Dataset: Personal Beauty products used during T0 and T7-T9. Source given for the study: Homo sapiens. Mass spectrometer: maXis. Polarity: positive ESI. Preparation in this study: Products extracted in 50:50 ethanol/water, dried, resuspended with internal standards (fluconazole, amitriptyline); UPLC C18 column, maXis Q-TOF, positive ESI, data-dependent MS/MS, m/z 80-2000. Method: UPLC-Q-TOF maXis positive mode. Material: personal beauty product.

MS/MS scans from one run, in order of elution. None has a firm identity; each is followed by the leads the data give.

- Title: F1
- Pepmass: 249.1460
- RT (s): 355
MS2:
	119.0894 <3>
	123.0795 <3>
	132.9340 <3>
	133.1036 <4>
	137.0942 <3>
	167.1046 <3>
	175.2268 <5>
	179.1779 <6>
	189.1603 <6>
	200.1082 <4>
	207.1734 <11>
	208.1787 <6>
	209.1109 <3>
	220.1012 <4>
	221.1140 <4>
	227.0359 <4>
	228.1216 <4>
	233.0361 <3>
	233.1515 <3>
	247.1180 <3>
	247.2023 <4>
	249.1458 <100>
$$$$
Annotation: Neutral losses: C2H4 to 221.1140.

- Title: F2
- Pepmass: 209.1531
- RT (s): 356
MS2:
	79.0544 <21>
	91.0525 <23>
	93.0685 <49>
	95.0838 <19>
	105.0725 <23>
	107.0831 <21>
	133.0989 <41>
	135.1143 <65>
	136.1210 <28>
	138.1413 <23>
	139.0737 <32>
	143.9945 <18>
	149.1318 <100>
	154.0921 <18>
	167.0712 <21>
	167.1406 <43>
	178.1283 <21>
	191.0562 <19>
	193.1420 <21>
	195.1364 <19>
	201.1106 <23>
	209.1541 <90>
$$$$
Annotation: Ion formula probably C13H21O2+. Much of the strong signal is not assigned to this ion.

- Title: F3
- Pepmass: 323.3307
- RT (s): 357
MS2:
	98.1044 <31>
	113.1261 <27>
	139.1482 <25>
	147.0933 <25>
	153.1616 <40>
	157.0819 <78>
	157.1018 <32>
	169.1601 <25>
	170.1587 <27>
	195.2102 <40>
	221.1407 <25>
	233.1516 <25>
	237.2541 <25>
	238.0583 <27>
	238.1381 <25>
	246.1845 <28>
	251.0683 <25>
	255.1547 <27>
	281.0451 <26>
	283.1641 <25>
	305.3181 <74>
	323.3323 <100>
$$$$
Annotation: Neutral losses: H2O to 305.3181. Small ions: 139.1482 C10H19+.

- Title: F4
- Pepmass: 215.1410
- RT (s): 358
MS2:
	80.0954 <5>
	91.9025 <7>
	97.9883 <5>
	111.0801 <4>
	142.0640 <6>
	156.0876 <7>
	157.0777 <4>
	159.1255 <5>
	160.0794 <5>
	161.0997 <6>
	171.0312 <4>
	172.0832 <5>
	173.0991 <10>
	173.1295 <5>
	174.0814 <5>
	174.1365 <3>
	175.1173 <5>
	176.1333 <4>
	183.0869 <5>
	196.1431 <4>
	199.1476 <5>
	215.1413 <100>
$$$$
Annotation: Ion formula C13H20NaO+; adduct and structure open. Another ion of the same compound would help confirm this.

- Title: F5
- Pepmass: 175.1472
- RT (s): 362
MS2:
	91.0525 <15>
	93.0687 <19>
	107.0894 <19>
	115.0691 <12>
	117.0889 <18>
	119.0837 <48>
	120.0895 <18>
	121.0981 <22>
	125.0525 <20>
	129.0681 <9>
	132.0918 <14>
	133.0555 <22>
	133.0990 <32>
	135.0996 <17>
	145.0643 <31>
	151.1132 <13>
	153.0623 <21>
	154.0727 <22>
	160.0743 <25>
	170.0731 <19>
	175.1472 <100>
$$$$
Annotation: Ion formula C13H19+; adduct and structure open. This scan alone may not settle the call. Much of the strong signal is not assigned to this ion.

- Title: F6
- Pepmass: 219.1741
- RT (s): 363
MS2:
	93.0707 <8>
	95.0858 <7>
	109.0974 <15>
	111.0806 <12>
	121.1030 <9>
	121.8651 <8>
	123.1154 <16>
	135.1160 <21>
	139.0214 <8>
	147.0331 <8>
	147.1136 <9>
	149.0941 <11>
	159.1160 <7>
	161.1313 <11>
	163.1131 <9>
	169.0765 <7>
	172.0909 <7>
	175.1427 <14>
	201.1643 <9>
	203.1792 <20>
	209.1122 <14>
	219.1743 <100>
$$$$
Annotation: Ion formula C15H23O+; adduct and structure open.

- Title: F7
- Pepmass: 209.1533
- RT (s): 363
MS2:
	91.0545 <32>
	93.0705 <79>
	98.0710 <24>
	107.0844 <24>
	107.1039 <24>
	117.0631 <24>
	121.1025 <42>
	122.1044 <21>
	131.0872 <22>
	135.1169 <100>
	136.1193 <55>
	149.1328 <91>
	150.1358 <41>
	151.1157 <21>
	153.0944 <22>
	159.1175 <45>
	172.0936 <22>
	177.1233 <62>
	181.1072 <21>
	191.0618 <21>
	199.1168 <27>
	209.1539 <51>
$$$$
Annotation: Ion formula C13H21O2+; adduct and structure open. Much of the strong signal is not assigned to this ion.

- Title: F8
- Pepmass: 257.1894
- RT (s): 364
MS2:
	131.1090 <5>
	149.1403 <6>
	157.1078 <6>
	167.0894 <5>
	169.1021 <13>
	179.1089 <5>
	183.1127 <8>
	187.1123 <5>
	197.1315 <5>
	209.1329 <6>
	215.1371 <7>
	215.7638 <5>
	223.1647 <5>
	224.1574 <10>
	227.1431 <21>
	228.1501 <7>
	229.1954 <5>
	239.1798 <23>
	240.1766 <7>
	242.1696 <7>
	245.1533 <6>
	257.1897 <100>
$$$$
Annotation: Ion formula probably C18H25O+.
